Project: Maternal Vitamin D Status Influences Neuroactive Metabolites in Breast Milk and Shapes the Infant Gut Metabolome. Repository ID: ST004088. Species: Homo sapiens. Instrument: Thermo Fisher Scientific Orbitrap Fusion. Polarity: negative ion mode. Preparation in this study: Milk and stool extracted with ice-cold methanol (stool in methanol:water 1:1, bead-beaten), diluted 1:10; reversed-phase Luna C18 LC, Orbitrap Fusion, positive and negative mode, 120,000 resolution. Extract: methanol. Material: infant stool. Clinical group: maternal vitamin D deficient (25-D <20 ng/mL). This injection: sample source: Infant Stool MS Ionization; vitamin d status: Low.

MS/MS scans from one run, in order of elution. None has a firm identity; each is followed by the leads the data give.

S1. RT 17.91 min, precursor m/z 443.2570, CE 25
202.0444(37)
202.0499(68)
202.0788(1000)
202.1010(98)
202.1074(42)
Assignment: Best ion formula, uncertain: C24H40ClO5-. This ion alone may not settle the call.

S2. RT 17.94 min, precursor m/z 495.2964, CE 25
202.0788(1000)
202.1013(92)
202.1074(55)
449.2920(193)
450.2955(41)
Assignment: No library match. Candidate ion formulas, none certain: C28H39N4O4- (score 0.08, explains 72%).

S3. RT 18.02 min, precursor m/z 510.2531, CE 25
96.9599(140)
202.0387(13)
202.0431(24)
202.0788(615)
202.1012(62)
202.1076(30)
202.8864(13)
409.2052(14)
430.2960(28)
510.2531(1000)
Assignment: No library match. Candidate ion formulas, none certain: C26H40NO7S- (score 0.83, explains 69%). If right, neutral C26H41NO7S, [M-H]-. If C26H40NO7S-: peaks explained: 430.2960 C26H40NO4-, 96.9599 HO4S-.

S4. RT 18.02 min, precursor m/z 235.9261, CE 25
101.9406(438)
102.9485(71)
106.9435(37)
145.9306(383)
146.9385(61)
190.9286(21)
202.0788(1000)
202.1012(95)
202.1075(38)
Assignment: Reads as inorganic or metal-containing ion.

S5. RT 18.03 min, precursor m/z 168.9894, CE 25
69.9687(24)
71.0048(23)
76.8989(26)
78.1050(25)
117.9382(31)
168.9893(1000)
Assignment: Reads as inorganic or metal-containing ion.

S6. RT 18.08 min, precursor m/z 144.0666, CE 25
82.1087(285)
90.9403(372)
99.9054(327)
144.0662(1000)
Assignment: The ion is C6H10NO3-.

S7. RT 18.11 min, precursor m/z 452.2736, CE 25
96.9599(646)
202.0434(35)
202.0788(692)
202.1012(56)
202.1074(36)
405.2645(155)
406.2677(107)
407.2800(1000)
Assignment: Best ion formula, uncertain: C25H39O7-. What was isolated is the M+1 isotope of that ion.

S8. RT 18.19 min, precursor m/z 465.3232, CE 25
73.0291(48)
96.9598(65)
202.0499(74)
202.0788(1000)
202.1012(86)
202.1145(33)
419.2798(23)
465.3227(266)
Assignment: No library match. Candidate ion formulas, none certain: C28H41N4O2- (score 0.26, explains 50%); C27H45O6- (score 0.12, explains 50%).

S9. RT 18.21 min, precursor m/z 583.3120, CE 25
85.0293(14)
113.0243(43) "C5H5O3-"
202.0442(28)
202.0501(62)
202.0788(700)
202.1012(78)
202.1075(22)
202.8878(17)
407.2803(50) "C24H39O5-"
583.3118(1000) "precursor"
Assignment: Best ion formula, uncertain: C30H47O11-.
Ranked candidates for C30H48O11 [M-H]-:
- Cholic acid glucuronide, CC(CCC(=O)O)C1CCC2C3C(O)CC4CC(OC5OC(C(=O)O)C(O)C(O)C5O)CCC4(C)C3CC(O)C12C: 4%
- choloyl-24-O-(beta-glucuronate), CC(CCC(=O)OC1OC(C(=O)O)C(O)C(O)C1O)C1CCC2C3C(O)CC4CC(O)CCC4(C)C3CC(O)C12C: 4%
- hyocholoyl-24-O-(beta-glucuronate), CC(CCC(=O)OC1OC(C(=O)O)C(O)C(O)C1O)C1CCC2C3C(O)C(O)C4CC(O)CCC4(C)C3CCC12C: 4%
- none of these: 88%

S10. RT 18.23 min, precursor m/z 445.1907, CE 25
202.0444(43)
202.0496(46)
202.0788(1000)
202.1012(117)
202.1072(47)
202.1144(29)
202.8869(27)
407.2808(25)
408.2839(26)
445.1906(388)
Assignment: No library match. Candidate ion formulas, none certain: C22H29N4O4S- (score 0.08, explains 79%).

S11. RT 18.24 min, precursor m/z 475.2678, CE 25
202.0251(32)
202.0788(1000)
202.1012(109)
202.1074(40)
407.2801(226) "C24H39O5-"
408.2839(53)
475.2676(385) "precursor"
Assignment: [M-H+HCOONa]- of C24H40O5; a weak lead is cholic acid, CC(CCC(=O)O)C1CCC2C3C(O)CC4CC(O)CCC4(C)C3CC(O)C12C or something close to it. This ion alone may not settle the call.

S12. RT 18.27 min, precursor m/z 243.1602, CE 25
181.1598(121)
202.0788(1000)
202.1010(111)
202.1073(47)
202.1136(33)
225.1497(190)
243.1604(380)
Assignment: The ion is C13H23O4-. Much of the strong signal is not assigned to this ion.

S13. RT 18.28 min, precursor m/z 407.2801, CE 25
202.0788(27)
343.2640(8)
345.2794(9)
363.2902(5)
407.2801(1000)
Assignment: The ion is C24H39O5-.

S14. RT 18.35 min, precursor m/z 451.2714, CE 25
202.0788(466)
202.0959(61)
202.1011(58)
202.1074(28)
405.2648(1000) "C24H37O5-"
406.2682(223)
Assignment: Best ion formula, uncertain: C25H39O7-.

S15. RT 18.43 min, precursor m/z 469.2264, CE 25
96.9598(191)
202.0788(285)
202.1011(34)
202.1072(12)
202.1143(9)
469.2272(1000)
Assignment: Likely magnesium adduct ion: MgC18H36N3O8Na-.

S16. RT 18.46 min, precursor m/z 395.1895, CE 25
96.9598(87) "HO4S- hydrogen sulfate"
202.0788(1000)
202.0959(132)
202.1010(117)
202.1074(62)
202.8870(40)
395.1900(325) "precursor"
Assignment: Likely pregnenolone sulfate, CC(=O)C1CCC2C3CC=C4CC(OS(=O)(=O)O)CCC4(C)C3CCC12C (C21H32O5S, [M-H]-).
Ranked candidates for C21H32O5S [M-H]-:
- pregnenolone sulfate, CC(=O)C1CCC2C3CC=C4CC(OS(=O)(=O)O)CCC4(C)C3CCC12C: 73%
- none of these: 27%

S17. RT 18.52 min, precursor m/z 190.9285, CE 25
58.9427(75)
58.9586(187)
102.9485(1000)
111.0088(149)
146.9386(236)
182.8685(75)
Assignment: Reads as inorganic or metal-containing ion.

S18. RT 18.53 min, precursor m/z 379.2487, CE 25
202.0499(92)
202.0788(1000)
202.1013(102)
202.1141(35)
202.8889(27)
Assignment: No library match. Candidate ion formulas, none certain: C22H35O5- (score 0.69, explains 41%).

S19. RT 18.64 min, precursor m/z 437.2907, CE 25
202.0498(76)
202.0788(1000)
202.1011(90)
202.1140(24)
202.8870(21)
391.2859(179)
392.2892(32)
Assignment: Best ion formula, uncertain: C25H41O6-.

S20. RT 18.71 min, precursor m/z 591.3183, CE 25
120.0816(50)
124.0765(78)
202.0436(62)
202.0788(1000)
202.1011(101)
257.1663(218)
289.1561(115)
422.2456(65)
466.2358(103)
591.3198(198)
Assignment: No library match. No formula scored well.

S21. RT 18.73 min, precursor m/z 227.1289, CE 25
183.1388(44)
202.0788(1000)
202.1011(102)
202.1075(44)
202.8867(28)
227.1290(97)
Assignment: C12H19O4-; most likely C12H20O4 as [M-H]-. No structure assigned. Much of the strong signal is not assigned to this ion.

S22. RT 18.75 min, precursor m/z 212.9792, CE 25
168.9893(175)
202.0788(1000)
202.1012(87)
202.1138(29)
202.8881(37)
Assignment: The ion is C4F7O2-. Much of the strong signal is not assigned to this ion.

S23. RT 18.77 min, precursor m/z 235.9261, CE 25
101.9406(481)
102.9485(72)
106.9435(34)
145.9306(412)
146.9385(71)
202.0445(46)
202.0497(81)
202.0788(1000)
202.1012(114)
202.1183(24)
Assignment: Reads as inorganic or metal-containing ion.

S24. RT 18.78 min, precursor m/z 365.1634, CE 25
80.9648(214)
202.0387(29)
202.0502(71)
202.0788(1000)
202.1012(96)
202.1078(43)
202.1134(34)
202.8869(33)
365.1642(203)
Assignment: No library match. Candidate ion formulas, none certain: C18H26N2O4P- (score 0.15, explains 47%).

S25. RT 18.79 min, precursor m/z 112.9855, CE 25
52.3128(34)
59.0496(30)
63.8346(35)
64.8319(32)
68.9953(1000) "CF3-"
75.2166(42)
77.2460(36)
80.8520(37)
103.5425(33)
112.9854(94) "precursor"
Assignment: Likely Trifluoroacetic acid, O=C(O)C(F)(F)F (C2HF3O2, [M-H]-).
Ranked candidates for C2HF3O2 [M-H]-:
- Trifluoroacetic acid, O=C(O)C(F)(F)F: 81%
- none of these: 19%

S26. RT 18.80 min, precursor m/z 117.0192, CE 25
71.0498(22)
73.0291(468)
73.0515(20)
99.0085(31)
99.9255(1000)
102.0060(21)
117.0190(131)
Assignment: C4H5O4-; most likely C4H6O4 as [M-H]-. No structure assigned. The spectrum may be mixed.

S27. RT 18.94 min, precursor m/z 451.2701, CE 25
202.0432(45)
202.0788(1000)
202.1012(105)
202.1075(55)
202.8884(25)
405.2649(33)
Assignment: Best ion formula, uncertain: C25H39O7-.

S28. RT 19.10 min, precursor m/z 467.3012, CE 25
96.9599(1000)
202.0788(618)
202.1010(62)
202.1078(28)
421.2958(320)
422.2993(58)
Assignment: Best ion formula, uncertain: C26H43O7-. The spectrum may be mixed.

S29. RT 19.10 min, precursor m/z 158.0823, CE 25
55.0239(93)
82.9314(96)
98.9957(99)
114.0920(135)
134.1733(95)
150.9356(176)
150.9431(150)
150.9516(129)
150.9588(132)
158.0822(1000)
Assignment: Best ion formula, uncertain: C7H12NO3-.

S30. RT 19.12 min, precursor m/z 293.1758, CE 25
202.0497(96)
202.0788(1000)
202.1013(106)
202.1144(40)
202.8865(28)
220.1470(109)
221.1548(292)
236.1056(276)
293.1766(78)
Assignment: C17H25O4-; most likely C17H26O4 as [M-H]-. No structure assigned. Much of the strong signal is not assigned to this ion.

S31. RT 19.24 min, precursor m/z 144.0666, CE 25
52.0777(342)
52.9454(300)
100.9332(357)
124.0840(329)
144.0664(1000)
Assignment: Best ion formula, uncertain: C6H10NO3-.

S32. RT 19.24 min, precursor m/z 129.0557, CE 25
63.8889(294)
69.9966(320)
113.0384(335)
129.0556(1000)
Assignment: The ion is C6H9O3-.

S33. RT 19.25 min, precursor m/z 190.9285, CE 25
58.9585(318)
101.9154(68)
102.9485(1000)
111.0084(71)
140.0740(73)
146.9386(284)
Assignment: Reads as inorganic or metal-containing ion.

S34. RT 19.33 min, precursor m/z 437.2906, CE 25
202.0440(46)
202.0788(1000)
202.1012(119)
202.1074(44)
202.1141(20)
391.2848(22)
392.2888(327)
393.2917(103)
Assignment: Best ion formula, uncertain: C25H41O6-.
